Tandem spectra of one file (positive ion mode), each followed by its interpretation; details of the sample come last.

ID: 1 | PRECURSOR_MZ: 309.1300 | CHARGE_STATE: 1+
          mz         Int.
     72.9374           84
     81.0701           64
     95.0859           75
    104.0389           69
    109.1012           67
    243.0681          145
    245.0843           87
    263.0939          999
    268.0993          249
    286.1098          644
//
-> Fragments with one fitting formula: 109.1012 C8H13+, 95.0859 C7H11+, 81.0701 C6H9+. No confident formula. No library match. tR 5.9 min.

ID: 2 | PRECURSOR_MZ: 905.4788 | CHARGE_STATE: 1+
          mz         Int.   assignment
     70.0656          999     C4H8N+
     72.0812          159    C4H10N+
    120.0813           45    C8H10N+
    199.1078          303 C9H15N2O3+
    217.1340          315 C13H17N2O+
    227.1031          640 C10H15N2O4+
    245.1290          139 C14H17N2O2+
    268.1656           44 C13H22N3O3+
    326.1716          151
    491.2466           48
//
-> Tentatively CC(NC(=O)C(N)C(C)C)C(=O)N1CCCC1C(=O)NC(Cc1ccccc1)C(=O)N1CCCC1C(=O)NC(CCC(=O)O)C(=O)NC(C(=O)NC(Cc1ccccc1)C(=O)O)C(C)C or a related isomer (C46H64N8O11, [M+H]+). Class: Carboxylic acids and derivatives. tR 3.8 min.
Structure candidates for C46H64N8O11 [M+H]+, most likely first: CC(NC(=O)C(N)C(C)C)C(=O)N1CCCC1C(=O)NC(Cc1ccccc1)C(=O)N1CCCC1C(=O)NC(CCC(=O)O)C(=O)NC(C(=O)NC(Cc1ccccc1)C(=O)O)C(C)C (0.33); CC(NC(=O)C(NC(=O)C(N)Cc1ccccc1)C(C)C)C(=O)N1CCCC1C(=O)NC(Cc1ccccc1)C(=O)N1CCCC1C(=O)NC(CCC(=O)O)C(=O)NC(C(=O)O)C(C)C (0.04); something else (0.63)

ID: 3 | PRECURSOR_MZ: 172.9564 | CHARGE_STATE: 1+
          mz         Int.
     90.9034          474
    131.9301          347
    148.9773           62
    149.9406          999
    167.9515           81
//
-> Reads as inorganic or metal-containing ion. tR 8.0 min.

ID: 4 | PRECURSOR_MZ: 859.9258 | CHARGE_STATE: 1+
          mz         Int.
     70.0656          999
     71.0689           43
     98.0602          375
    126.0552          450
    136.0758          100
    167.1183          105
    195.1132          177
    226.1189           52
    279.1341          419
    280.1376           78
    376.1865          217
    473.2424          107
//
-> Fragments with one fitting formula: 167.1183 C9H15N2O+, 136.0758 C8H10NO+, 126.0552 C6H8NO2+, 98.0602 C5H8NO+, 70.0656 C4H8N+. No confident formula. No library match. tR 3.3 min.

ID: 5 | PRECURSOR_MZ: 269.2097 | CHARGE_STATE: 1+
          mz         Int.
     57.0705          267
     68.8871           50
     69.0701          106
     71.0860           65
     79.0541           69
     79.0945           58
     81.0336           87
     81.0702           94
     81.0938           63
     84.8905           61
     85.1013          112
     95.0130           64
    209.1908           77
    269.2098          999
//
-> Fragments with one fitting formula: 85.1013 C6H13+, 81.0702 C6H9+, 81.0336 C5H5O+, 79.0541 C6H7+, 71.0860 C5H11+, 69.0701 C5H9+, 57.0705 C4H9+. No confident formula. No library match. tR 6.0 min.

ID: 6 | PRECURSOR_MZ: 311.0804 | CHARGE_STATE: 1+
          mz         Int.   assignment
    108.0446          130    C6H6NO+
    133.0653           46     C9H9O+
    156.0123          238  C6H6NO2S+
    156.0768          289 C6H10N3O2+
    207.0328           47  C8H7N4OS+
    225.0438          999 C8H9N4O2S+ loss of C4H6O2
    243.0546          656 C8H11N4O3S+ loss of C4H4O
    248.0600          236
    266.0714           50
    311.0802          374 C12H15N4O4S+ (precursor)
//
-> Ion formula probably C12H15N4O4S+. tR 4.2 min.
Structure candidates for C12H14N4O4S [M+H]+, most likely first: Sulfadimethoxine, COc1cc(NS(=O)(=O)c2ccc(N)cc2)nc(OC)n1 (0.47); Sulfadoxine, COc1ncnc(NS(=O)(=O)c2ccc(N)cc2)c1OC (0.04); something else (0.49)

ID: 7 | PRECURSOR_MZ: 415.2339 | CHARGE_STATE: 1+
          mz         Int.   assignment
     70.0655          999     C4H8N+
     86.0965          113    C5H12N+
    183.1494          723 C10H19N2O+
    188.0706          155 C11H10NO2+
    205.0972          137 C11H13N2O2+
    211.1443          303 C11H19N2O2+
    318.1811           98 C17H24N3O3+ loss of C5H7NO
    415.2328           53 C22H31N4O4+ (precursor)
//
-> Tentatively CCC(C)C(NC(=O)C1CCCN1)C(=O)NC(Cc1c[nH]c2ccccc12)C(=O)O or a related isomer (C22H30N4O4, [M+H]+). tR 3.9 min.
Structure candidates for C22H30N4O4 [M+H]+, most likely first: CC(C)CC(NC(=O)C1CCCN1)C(=O)NC(Cc1c[nH]c2ccccc12)C(=O)O (0.23); CCC(C)C(NC(=O)C1CCCN1)C(=O)NC(Cc1c[nH]c2ccccc12)C(=O)O (0.10); something else (0.67)

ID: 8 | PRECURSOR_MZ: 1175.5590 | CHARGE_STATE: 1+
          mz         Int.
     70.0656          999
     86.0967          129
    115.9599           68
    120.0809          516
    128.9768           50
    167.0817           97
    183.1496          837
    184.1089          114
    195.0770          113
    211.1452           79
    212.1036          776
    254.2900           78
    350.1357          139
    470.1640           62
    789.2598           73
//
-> Fragments with one fitting formula: 167.0817 C8H11N2O2+, 120.0809 C8H10N+, 86.0967 C5H12N+, 70.0656 C4H8N+. No confident formula. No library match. tR 3.2 min.

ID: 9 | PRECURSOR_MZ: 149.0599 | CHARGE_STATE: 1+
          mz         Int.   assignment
     67.9354          223
     79.0548          145 C6H7+ loss of C3H2O2
     81.0336          249 C5H5O+ loss of C4H4O
     90.9034          783
     91.0541          285 C7H7+ loss of C2H2O2
     93.0700          711 C7H9+ loss of C2O2
    103.0545          123 C8H7+ loss of CH2O2
    107.0857          674
    108.0447          131
    121.0285          764 C7H5O2+ loss of C2H4
    121.0368          116
    121.0650          999 C8H9O+ loss of CO
    121.1009          539
    122.0196          288
    130.0283          125
    131.9302          178
    149.0607          937 C9H9O2+ (precursor)
//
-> The ion is C9H9O2+. A better scan would help confirm this. tR 5.4 min.
Structure candidates for C9H10O3 [M+H-H2O]+, most likely first: 4-ethoxybenzoic acid, CCOc1ccc(C(=O)O)cc1 (0.07); Ethyl salicylate, CCOC(=O)c1ccccc1O (0.03); something else (0.90)

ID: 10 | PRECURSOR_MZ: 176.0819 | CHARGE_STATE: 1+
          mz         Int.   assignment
     64.9332           40
     94.0292           42 C5H4NO+ loss of C4H6N2
    107.0606           38 C6H7N2+ loss of C3H3NO
    109.0562           34
    119.0853           37
    134.0714          162 C7H8N3+ loss of C2H2O
    135.0438           45  C6H5N3O+•
    135.0553           67 C7H7N2O+ loss of C2H3N
    135.0661           51
    148.0867           71 C8H10N3+ loss of CO
    153.9371          181
    158.0712           84 C9H8N3+ loss of H2O
    176.0807          999 C9H10N3O+ (precursor)
//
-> The ion is C9H10N3O+. tR 8.8 min.

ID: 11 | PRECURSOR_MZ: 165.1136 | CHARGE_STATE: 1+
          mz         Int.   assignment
     59.0609           82    C2H7N2+
     72.9374           51
     83.0606          462 C4H7N2+ loss of C4H6N2
    107.0605          223 C6H7N2+ loss of C2H6N2
    113.9634           80
    114.9658           54
    115.9642          568
    116.9721          187
    123.0916           62 C7H11N2+ loss of CH2N2
    124.0871          999 C6H10N3+ loss of C2H3N
    125.0710          115
    125.0821          239 C5H9N4+ loss of C3H4
    131.9739           50
    132.9762           52
    133.9747          175
    142.9670          342
    148.0869          497 C8H10N3+ loss of NH3
    149.0705           58
    149.0821           52 C7H9N4+ loss of CH4
    165.1136          692 C8H13N4+ (precursor)
//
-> Ion formula probably C8H13N4+. tR 8.3 min.

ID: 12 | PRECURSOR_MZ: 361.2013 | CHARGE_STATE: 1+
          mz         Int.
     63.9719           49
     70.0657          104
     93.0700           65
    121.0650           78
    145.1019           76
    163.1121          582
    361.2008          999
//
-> Fragments with one fitting formula: 163.1121 C11H15O+, 145.1019 C11H13+, 121.0650 C8H9O+, 93.0700 C7H9+, 70.0657 C4H8N+. No confident formula. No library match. tR 3.9 min.

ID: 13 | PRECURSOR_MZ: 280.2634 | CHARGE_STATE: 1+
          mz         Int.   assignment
     55.0547           76      C4H7+
     57.0704          221      C4H9+
     67.0547          175      C5H7+
     69.0704          260      C5H9+
     71.0861           50     C5H11+
     81.0338           63     C5H5O+
     81.0702          317      C6H9+
     83.0858          177     C6H11+
     85.0650           42     C5H9O+
     95.0492           80     C6H7O+
     95.0858          344     C7H11+
     97.0651           55     C6H9O+
     97.1015          143     C7H13+
    107.0856           51     C8H11+
    109.0286          125
    109.1014          220     C8H13+
    111.0446           53
    113.0596           46
    121.1008           72     C9H13+
    133.0650          999
    135.1171           57    C10H15+
    137.0958           43    C9H13O+
    139.0391          208
    147.1175           63    C11H15+
    161.1324           54
    245.2270          179 C18H29+ loss of H2O + NH3
    263.2376          189 C18H31O+ loss of NH3
    280.2632          264 C18H34NO+ (precursor)
//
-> The ion is C18H34NO+. tR 5.9 min.

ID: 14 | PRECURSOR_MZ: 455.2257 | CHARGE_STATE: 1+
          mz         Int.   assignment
     60.0167           30
     80.9481           47
     90.0310           33
    117.1517           37
    125.0962           55    C8H13O+
    177.0655           38
    211.0939          320 C9H16NaO4+
    267.1196          165 C12H20NaO5+
    309.1652           41
    405.6549           35
    418.8894           38
    455.2254          999 C21H36NaO9+ (precursor)
//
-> Ion formula probably C21H36NaO9+. tR 4.6 min.

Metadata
Organism or sample type: Homo sapiens
Instrument: Q Exactive
Study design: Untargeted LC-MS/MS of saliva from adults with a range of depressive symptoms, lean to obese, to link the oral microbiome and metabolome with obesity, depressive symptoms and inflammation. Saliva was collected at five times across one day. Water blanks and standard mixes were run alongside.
Material: saliva
Extract: 80% methanol
Time: 16:00 h
Data set: SEED - Saliva Dataset
Repository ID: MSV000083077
